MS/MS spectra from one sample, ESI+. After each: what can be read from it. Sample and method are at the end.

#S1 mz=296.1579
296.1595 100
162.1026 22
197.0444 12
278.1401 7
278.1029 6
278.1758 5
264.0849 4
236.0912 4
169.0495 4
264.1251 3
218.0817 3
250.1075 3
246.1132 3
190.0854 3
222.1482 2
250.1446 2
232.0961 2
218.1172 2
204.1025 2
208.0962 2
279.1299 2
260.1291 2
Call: Formula: undetermined. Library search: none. Eluted at 168 s.

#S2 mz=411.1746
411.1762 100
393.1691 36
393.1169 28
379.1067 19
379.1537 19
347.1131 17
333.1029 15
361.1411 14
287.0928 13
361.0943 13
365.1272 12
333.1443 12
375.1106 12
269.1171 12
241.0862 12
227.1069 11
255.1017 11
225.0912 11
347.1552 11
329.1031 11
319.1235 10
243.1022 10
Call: Formula: undetermined. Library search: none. Eluted at 169 s.

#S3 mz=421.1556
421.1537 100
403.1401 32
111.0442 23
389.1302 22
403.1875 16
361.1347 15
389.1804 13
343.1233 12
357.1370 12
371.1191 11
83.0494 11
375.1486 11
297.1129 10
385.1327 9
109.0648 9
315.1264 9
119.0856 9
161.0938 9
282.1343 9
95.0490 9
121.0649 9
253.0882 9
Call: Losses from the precursor: CH4O to 389.1302, C2H4O2 to 361.1347. Small ions: 121.0649 C8H9O+, 119.0856 C9H11+, 111.0442 C6H7O2+, 109.0648 C7H9O+, 83.0494 C5H7O+. Formula: undetermined. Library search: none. Eluted at 187 s.

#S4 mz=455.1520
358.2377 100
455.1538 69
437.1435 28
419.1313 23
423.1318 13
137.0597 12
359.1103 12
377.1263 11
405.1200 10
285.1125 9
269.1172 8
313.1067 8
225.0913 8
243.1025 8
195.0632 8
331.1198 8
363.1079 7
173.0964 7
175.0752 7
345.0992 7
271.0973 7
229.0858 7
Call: Losses from the precursor: 2 H2O to 419.1313. Formula: undetermined. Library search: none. Eluted at 188 s.

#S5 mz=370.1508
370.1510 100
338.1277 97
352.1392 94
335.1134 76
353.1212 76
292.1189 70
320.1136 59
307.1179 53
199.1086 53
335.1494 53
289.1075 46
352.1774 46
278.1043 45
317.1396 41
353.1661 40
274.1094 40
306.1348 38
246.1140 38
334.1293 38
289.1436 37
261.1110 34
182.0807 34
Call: Ion formula probably C17H24NO8+. (p = 0.89). Eluted at 189 s.
Annotated peaks: 182.0807 = C9H12NO3+; 261.1110 = C15H17O4+; 289.1075 = C16H17O5+; 292.1189 = C15H18NO5+; 306.1348 = C16H20NO5+; 307.1179 = C16H19O6+; 320.1136 = C16H18NO6+; 334.1293 = C17H20NO6+; 335.1134 = C17H19O7+; 352.1392 = C17H22NO7+; 370.1510 = C17H24NO8+ (precursor)

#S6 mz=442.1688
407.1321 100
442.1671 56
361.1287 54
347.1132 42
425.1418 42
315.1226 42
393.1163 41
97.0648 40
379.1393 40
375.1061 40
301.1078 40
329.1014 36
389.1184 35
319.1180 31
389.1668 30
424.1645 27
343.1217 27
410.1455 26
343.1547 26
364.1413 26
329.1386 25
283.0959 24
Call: Losses from the precursor: NH3 to 425.1418, H2O + NH3 to 407.1321. Small ions: 97.0648 C6H9O+. Formula: undetermined. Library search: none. Eluted at 195 s.

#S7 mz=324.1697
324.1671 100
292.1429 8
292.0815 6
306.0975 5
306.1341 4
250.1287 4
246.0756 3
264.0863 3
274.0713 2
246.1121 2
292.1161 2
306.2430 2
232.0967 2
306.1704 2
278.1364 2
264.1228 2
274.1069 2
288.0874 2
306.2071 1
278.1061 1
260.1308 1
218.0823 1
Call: Likely calcium adduct ion: CaC12H30NO6+. (p = 0.67). Eluted at 197 s.

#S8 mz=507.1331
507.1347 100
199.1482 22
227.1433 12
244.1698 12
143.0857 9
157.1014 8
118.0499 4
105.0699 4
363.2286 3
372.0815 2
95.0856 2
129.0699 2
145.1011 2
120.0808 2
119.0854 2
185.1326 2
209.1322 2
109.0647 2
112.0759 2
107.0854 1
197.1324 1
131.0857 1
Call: Small ions: 157.1014 C12H13+, 145.1011 C11H13+, 143.0857 C11H11+, 131.0857 C10H11+, 129.0699 C10H9+, 120.0808 C8H10N+, 119.0854 C9H11+, 118.0499 C4H8NO3+, 112.0759 C6H10NO+, 107.0854 C8H11+, 105.0699 C8H9+, 95.0856 C7H11+. Formula: undetermined. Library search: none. Eluted at 203 s.

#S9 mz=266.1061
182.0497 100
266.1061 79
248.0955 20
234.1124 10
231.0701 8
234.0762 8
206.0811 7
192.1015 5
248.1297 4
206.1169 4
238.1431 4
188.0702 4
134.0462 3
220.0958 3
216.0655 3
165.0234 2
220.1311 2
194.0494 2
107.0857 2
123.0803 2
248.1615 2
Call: [M+H]+ of C11H15N5OS; best candidate, uncertain: CSc1nc(NCC=C(C)CO)c2[nH]cnc2n1. (p = 0.51). Eluted at 206 s.
Chance of each structure for C11H15N5OS [M+H]+: CSc1nc(NCC=C(C)CO)c2[nH]cnc2n1: 51%; other: 49%
Annotated peaks: 182.0497 = C6H8N5S+; 231.0701 = C11H11N4S+; 248.0955 = C11H14N5S+; 266.1061 = C11H16N5OS+ (precursor)

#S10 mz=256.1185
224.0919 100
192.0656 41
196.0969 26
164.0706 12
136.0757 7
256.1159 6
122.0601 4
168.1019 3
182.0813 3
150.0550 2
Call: Likely calcium adduct ion: CaC9H23NO3Na+. (p = 0.58). Eluted at 209 s.

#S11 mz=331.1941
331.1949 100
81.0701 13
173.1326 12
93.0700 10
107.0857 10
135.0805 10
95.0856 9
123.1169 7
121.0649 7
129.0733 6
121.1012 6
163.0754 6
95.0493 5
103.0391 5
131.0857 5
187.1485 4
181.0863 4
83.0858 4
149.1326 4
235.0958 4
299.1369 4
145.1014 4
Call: Small ions: 173.1326 C13H17+, 149.1326 C11H17+, 145.1014 C11H13+, 131.0857 C10H11+, 123.1169 C9H15+, 121.1012 C9H13+, 121.0649 C8H9O+, 107.0857 C8H11+, 103.0391 C4H7O3+, 95.0856 C7H11+, 95.0493 C6H7O+, 93.0700 C7H9+, 83.0858 C6H11+, 81.0701 C6H9+. Tentative formulas, best first: C17H31O4S+ 0.26. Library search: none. Eluted at 216 s.

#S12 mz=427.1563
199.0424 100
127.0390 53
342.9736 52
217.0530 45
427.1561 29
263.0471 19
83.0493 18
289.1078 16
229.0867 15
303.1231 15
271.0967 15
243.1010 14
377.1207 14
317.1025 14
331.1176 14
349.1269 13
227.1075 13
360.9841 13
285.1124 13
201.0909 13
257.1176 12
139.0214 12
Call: Small ions: 127.0390 C6H7O3+, 83.0493 C5H7O+. Formula: undetermined. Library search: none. Eluted at 232 s.

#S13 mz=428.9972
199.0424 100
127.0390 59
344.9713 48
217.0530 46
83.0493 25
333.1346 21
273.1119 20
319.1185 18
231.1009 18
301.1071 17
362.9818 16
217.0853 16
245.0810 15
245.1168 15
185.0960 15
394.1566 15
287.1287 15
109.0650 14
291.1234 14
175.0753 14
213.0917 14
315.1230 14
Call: Small ions: 127.0390 C6H7O3+, 109.0650 C7H9O+, 83.0493 C5H7O+. Formula: undetermined. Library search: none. Eluted at 234 s.

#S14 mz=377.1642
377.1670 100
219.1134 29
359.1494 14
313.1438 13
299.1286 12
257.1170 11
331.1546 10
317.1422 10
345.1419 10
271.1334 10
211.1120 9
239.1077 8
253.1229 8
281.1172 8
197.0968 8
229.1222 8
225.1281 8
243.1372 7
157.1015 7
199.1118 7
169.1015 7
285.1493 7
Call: Losses from the precursor: C2H4O2 to 317.1422. Small ions: 169.1015 C13H13+, 157.1015 C12H13+. Formula: undetermined. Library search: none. Eluted at 238 s.

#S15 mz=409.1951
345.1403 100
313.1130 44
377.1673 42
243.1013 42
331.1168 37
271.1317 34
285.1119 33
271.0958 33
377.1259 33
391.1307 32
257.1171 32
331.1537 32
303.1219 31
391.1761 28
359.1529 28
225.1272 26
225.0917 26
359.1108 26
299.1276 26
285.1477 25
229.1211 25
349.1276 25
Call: Formula: undetermined. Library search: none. Eluted at 242 s.

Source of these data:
Source given for the study: environmental samples
MS platform: Q Exactive
Sample: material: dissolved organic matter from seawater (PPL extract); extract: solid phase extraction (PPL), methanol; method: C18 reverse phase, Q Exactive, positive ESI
Project: Lab ETNP 2017 and 2018
